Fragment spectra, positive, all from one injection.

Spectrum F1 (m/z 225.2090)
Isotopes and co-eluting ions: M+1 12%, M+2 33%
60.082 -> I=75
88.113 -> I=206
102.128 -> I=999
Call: Fragments with one fitting formula: 102.128 C6H16N+, 88.113 C5H14N+, 60.082 C3H10N+. Elutes at 0.5 min. Collision energy 40.

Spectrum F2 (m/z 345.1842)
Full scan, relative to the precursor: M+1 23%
54.992 -> I=280
85.029 -> I=999 = C4H5O2+
95.086 -> I=291 = C7H11+
105.070 -> I=579 = C8H9+
109.101 -> I=394 = C8H13+
161.803 -> I=283
237.848 -> I=296
283.002 -> I=306
327.253 -> I=344
330.248 -> I=284
Call: Likely formula C24H24O2 ([M+H]+, ion C24H25O2+). A better scan would help confirm this. (p = 0.88). Elutes at 0.9 min. Collision energy 40.

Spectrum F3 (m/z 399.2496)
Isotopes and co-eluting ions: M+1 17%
60.082 -> I=108
85.029 -> I=999 = C4H5O2+
86.032 -> I=199
340.257 -> I=41
Call: Likely Tri(butoxyethyl)phosphate, CCCCOCCOP(=O)(OCCOCCCC)OCCOCCCC (C18H39O7P, [M+H]+). Likely class: Organic phosphoric acids and derivatives. A better scan would help confirm this. (p = 0.88). Elutes at 1.0 min. Collision energy 40.
Candidates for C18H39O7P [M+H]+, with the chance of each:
- Tri(butoxyethyl)phosphate, CCCCOCCOP(=O)(OCCOCCCC)OCCOCCCC, p=0.88
- something else, p=0.12

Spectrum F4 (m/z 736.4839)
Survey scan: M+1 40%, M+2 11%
71.086 -> I=87 = C5H11+
85.102 -> I=60 = C6H13+
87.045 -> I=91 = C4H7O2+
89.060 -> I=116 = C4H9O2+
103.039 -> I=999 = C4H7O3+
127.859 -> I=61
165.093 -> I=71
247.206 -> I=88 = C17H27O+
453.164 -> I=71 = C18H29O13+
496.335 -> I=68
Call: Tentative composition C37H70NO13+. (p = 0.70). Elutes at 1.2 min. Collision energy 40.
Candidates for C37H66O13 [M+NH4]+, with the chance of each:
- CCCCCCCCCc1ccc(OCCOCCOCCOCCOCCOCCOCCOCCOCCOCCOCC(=O)O)cc1, p=0.06
- CCC(C)CCC(CC)c1ccc(OCCOCCOCCOCCOCCOCCOCCOCCOCCOCCOCC(=O)O)cc1, p=0.05
- CCCCCC(O)C=CC1C(O)CC(OC(=O)COCCOCCOCCOCCOCCOCCO)C1CC=CCCCC(=O)OC(C)C, p=0.03
- something else, p=0.86

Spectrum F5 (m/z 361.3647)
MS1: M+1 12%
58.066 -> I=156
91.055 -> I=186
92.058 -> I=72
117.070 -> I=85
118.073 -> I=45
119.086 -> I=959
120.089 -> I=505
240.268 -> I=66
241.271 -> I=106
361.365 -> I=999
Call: Likely formula C25H46N ([M]+, ion C25H46N+). Likely class: Benzene and substituted derivatives. The selected precursor is its M+1 isotope peak. (p = 0.88). Elutes at 1.2 min. Collision energy 40.

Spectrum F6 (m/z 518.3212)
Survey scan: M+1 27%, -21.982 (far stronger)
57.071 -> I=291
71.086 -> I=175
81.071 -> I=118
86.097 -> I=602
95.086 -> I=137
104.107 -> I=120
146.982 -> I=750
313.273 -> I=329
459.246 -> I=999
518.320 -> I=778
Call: Fragments with one fitting formula: 104.107 C5H14NO+, 95.086 C7H11+, 86.097 C5H12N+, 81.071 C6H9+, 71.086 C5H11+, 57.071 C4H9+. Elutes at 1.2 min. Collision energy 40.

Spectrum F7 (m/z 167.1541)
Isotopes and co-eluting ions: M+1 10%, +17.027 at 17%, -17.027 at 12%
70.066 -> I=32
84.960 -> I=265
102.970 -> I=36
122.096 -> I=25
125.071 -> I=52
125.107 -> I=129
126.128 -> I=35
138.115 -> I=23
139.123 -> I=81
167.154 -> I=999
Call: Composition C10H19N2+; not identified further. Elutes at 1.2 min. Collision energy 40.

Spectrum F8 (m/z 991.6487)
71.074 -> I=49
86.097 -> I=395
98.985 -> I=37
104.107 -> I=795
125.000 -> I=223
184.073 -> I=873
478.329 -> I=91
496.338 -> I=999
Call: Fragments with one fitting formula: 104.107 C5H14NO+, 86.097 C5H12N+. The spectrum may be mixed. Elutes at 1.3 min. Collision energy 40.

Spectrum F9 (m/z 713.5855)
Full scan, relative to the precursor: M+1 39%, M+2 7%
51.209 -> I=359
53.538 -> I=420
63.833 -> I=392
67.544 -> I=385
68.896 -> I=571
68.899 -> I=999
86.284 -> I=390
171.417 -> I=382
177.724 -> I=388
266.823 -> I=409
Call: Tentative composition C49H77O3+. Some main peaks are unassigned, so the spectrum may be mixed. Elutes at 2.0 min. Collision energy 40.

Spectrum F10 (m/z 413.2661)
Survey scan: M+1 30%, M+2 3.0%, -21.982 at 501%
72.051 -> I=23
88.113 -> I=28
189.016 -> I=31 = C8H6NaO4+
269.708 -> I=28
301.140 -> I=136 = C16H22NaO4+
413.265 -> I=999 = C24H38NaO4+ precursor
Call: [M+Na]+ of C24H38O4; a weak lead is Dioctyl Phthalate, CCCCCCCCOC(=O)c1ccccc1C(=O)OCCCCCCCC or something close to it. Likely class: Benzene and substituted derivatives. (p = 0.52). Elutes at 3.0 min. Collision energy 40.
Candidates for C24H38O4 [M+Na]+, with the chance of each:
- Dioctyl Phthalate, CCCCCCCCOC(=O)c1ccccc1C(=O)OCCCCCCCC, p=0.47
- something else, p=0.53

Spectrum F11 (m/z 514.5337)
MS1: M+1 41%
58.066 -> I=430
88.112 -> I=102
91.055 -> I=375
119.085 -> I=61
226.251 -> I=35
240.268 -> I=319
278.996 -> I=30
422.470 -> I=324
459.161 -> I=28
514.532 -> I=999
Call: Fragments with one fitting formula: 119.085 C9H11+, 91.055 C7H7+, 88.112 C5H14N+, 58.066 C3H8N+. Elutes at 4.4 min. Collision energy 40.

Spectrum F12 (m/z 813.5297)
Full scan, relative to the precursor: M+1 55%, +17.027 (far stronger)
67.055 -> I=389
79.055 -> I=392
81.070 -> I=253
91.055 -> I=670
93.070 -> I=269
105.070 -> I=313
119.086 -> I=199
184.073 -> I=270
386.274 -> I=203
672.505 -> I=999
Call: Composition C47H75NO8P+; not identified further. Likely class: Glycerophospholipids. The selected precursor is its M+1 isotope peak. (p = 0.93). Elutes at 5.3 min. Collision energy 40.

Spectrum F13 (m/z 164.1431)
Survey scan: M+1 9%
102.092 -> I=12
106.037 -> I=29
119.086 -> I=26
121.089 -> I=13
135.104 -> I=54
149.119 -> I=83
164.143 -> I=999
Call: Tentative composition C11H18N+. Another ion of the same compound would help confirm this. Elutes at 5.6 min. Collision energy 40.

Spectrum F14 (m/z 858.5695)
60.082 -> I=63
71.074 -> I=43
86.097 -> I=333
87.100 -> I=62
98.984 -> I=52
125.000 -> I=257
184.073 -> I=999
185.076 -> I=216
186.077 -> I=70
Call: Fragments with one fitting formula: 86.097 C5H12N+, 60.082 C3H10N+. The spectrum may be mixed. Elutes at 5.7 min. Collision energy 40.

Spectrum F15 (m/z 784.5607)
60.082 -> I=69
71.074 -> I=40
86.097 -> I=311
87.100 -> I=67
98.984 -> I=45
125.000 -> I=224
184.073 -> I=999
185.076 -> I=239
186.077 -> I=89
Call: Fragments with one fitting formula: 86.097 C5H12N+, 60.082 C3H10N+. The spectrum may be mixed. Elutes at 5.9 min. Collision energy 40.

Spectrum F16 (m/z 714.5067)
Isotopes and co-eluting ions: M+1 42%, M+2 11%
55.055 -> I=128 = C4H7+
67.055 -> I=317 = C5H7+
69.071 -> I=167 = C5H9+
79.055 -> I=112 = C6H7+
81.070 -> I=313 = C6H9+
83.086 -> I=100 = C6H11+
93.070 -> I=103 = C7H9+
95.086 -> I=201 = C7H11+
184.074 -> I=96 = C5H15NO4P+
573.486 -> I=999
Call: Composition C39H73NO8P+; not identified further. Likely class: Glycerophospholipids. (p = 1.00). Elutes at 6.0 min. Collision energy 40.

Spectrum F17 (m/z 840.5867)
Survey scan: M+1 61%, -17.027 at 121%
60.081 -> I=56 = C3H10N+
86.097 -> I=314 = C5H12N+
98.985 -> I=40 = H4O4P+
125.000 -> I=204 = C2H6O4P+
184.073 -> I=999 = C5H15NO4P+
Call: Tentative composition C50H83NO7P+. Another ion of the same compound would help confirm this. (p = 0.75). Elutes at 6.3 min. Collision energy 40.

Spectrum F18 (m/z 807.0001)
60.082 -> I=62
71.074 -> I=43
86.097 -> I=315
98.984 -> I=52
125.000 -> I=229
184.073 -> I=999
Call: Fragments with one fitting formula: 86.097 C5H12N+, 60.082 C3H10N+. The spectrum may be mixed. Elutes at 6.3 min. Collision energy 40.

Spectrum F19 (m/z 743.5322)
60.081 -> I=96 = C3H10N+
67.055 -> I=143 = C5H7+
71.073 -> I=82
81.070 -> I=115 = C6H9+
86.097 -> I=370 = C5H12N+
125.000 -> I=290 = C2H6O4P+
184.073 -> I=999 = C5H15NO4P+
185.076 -> I=88
601.511 -> I=73
602.513 -> I=257
Call: Tentative composition C40H76N2O8P+. (p = 0.80). Elutes at 6.4 min. Collision energy 40.

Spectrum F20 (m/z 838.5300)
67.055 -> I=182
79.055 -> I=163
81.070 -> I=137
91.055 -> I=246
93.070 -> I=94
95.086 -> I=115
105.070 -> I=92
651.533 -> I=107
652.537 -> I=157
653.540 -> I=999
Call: Fragments with one fitting formula: 105.070 C8H9+, 95.086 C7H11+, 93.070 C7H9+, 91.055 C7H7+, 81.070 C6H9+, 79.055 C6H7+, 67.055 C5H7+. The spectrum may be mixed. Elutes at 6.8 min. Collision energy 40.

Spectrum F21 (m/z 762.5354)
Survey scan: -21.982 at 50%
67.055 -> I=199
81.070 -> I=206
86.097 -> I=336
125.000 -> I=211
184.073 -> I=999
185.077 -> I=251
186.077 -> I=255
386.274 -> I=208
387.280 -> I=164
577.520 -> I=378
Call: Fragments with one fitting formula: 86.097 C5H12N+, 81.070 C6H9+, 67.055 C5H7+. Elutes at 6.9 min. Collision energy 40.

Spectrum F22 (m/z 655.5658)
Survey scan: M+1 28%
55.055 -> I=213 = C4H7+
57.071 -> I=346 = C4H9+
67.055 -> I=438 = C5H7+
68.881 -> I=265
81.070 -> I=320 = C6H9+
91.055 -> I=515 = C7H7+
93.070 -> I=362 = C7H9+
95.086 -> I=390 = C7H11+
105.070 -> I=296 = C8H9+
655.567 -> I=999 = C43H75O4+ precursor
Call: Tentative composition C43H75O4+. Elutes at 8.2 min. Collision energy 40.

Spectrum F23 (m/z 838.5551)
60.082 -> I=85 = C3H10N+
71.074 -> I=60
86.097 -> I=391 = C5H12N+
87.100 -> I=134
125.000 -> I=263
127.004 -> I=88
184.073 -> I=999
185.077 -> I=399
186.077 -> I=391 = C8H12NO4+
187.081 -> I=77
Call: Tentative composition C44H82NNaO10P+. Another ion of the same compound would help confirm this. (p = 0.65) The spectrum may be mixed. Elutes at 8.4 min. Collision energy 40.

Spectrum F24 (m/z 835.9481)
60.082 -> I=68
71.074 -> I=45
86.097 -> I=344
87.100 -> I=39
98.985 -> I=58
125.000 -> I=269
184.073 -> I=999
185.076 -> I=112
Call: Fragments with one fitting formula: 86.097 C5H12N+, 60.082 C3H10N+. The spectrum may be mixed. Elutes at 8.4 min. Collision energy 40.

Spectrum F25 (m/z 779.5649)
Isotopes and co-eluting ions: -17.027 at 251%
67.055 -> I=676 = C5H7+
79.055 -> I=649 = C6H7+
81.070 -> I=571 = C6H9+
86.097 -> I=719 = C5H12N+
91.055 -> I=611 = C7H7+
93.070 -> I=408 = C7H9+
184.074 -> I=557 = C5H15NO4P+
388.292 -> I=938
389.295 -> I=999
390.298 -> I=571
Call: Tentative composition C44H80N2O7P+. Another ion of the same compound would help confirm this. (p = 0.79). Elutes at 8.7 min. Collision energy 40.

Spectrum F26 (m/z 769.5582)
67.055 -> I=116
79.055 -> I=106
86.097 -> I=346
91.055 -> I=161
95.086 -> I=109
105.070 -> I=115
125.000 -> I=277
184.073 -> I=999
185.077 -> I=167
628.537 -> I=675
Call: Fragments with one fitting formula: 105.070 C8H9+, 95.086 C7H11+, 91.055 C7H7+, 86.097 C5H12N+, 79.055 C6H7+, 67.055 C5H7+. Elutes at 9.1 min. Collision energy 40.

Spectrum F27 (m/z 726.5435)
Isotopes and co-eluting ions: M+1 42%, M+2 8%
55.055 -> I=117 = C4H7+
67.055 -> I=301 = C5H7+
69.071 -> I=146 = C5H9+
79.055 -> I=105 = C6H7+
81.070 -> I=296 = C6H9+
91.055 -> I=83 = C7H7+
93.070 -> I=96 = C7H9+
95.086 -> I=208 = C7H11+
337.273 -> I=999
390.275 -> I=294 = C24H38O4+•
Call: Composition C41H77NO7P+; not identified further. Likely class: Glycerophospholipids. (p = 1.00). Elutes at 9.1 min. Collision energy 40.

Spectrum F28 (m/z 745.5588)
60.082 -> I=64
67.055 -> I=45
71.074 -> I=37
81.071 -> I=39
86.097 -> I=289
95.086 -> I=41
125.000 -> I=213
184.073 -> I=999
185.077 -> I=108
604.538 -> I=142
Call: Fragments with one fitting formula: 86.097 C5H12N+, 60.082 C3H10N+. The spectrum may be mixed. Elutes at 10.7 min. Collision energy 40.

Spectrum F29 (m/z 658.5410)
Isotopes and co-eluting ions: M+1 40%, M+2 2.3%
57.071 -> I=286 = C4H9+
67.055 -> I=215 = C5H7+
71.086 -> I=135 = C5H11+
79.055 -> I=143 = C6H7+
81.070 -> I=195 = C6H9+
91.055 -> I=273 = C7H7+
93.070 -> I=141 = C7H9+
95.086 -> I=225 = C7H11+
313.273 -> I=999
385.272 -> I=193
Call: Composition C41H72NO5+; not identified further. Likely class: Glycerolipids. (p = 1.00). Elutes at 10.7 min. Collision energy 40.

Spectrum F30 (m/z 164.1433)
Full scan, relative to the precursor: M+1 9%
74.023 -> I=10
106.037 -> I=13
119.086 -> I=19 = C9H11+ (loss of C2H7N)
121.088 -> I=13 = C8H11N+•
135.104 -> I=38 = C9H13N+•
144.156 -> I=11
148.112 -> I=15 = C10H14N+ (loss of CH4)
149.120 -> I=82 = C10H15N+•
149.839 -> I=11
164.143 -> I=999 = C11H18N+ precursor
Call: Tentative composition C11H18N+. Another ion of the same compound would help confirm this. (p = 0.88). Elutes at 10.7 min. Collision energy 40.

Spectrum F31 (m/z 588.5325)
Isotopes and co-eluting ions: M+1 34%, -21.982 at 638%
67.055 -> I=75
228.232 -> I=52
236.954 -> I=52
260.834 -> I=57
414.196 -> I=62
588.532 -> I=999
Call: Composition C36H71NNaO3+; not identified further. Another ion of the same compound would help confirm this. Elutes at 12.0 min. Collision energy 40.

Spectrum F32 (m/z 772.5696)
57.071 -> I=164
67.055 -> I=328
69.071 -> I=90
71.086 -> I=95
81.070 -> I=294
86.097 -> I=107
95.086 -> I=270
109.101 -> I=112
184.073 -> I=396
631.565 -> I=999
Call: Fragments with one fitting formula: 109.101 C8H13+, 95.086 C7H11+, 86.097 C5H12N+, 81.070 C6H9+, 71.086 C5H11+, 69.071 C5H9+, 67.055 C5H7+, 57.071 C4H9+. The spectrum may be mixed. Elutes at 13.0 min. Collision energy 40.

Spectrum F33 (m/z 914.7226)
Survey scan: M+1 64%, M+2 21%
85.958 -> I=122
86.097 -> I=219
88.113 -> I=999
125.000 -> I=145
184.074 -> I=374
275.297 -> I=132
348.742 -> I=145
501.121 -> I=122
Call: Fragments with one fitting formula: 88.113 C5H14N+, 86.097 C5H12N+. Elutes at 13.2 min. Collision energy 40.

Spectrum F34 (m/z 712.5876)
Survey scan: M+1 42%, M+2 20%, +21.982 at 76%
55.055 -> I=272 = C4H7+
67.055 -> I=309 = C5H7+
69.071 -> I=238 = C5H9+
79.055 -> I=197 = C6H7+
81.071 -> I=266 = C6H9+
88.112 -> I=271
91.054 -> I=239 = C7H7+
95.086 -> I=258 = C7H11+
367.320 -> I=999
385.274 -> I=183 = C25H37O3+
Call: Composition C45H78NO5+; not identified further. Likely class: Glycerolipids. (p = 0.97). Elutes at 13.3 min. Collision energy 40.

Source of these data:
Organism: Mus musculus
MS platform: Thermo Q Exactive Plus Orbitrap
Sample metadata: time: 3 days post-surgery; method: positive ion mode, reversed phase C18; genotype: Fgf21 floxed control (wild type); material: heart; treatment: transverse aortic constriction; surgery: TAC
Study: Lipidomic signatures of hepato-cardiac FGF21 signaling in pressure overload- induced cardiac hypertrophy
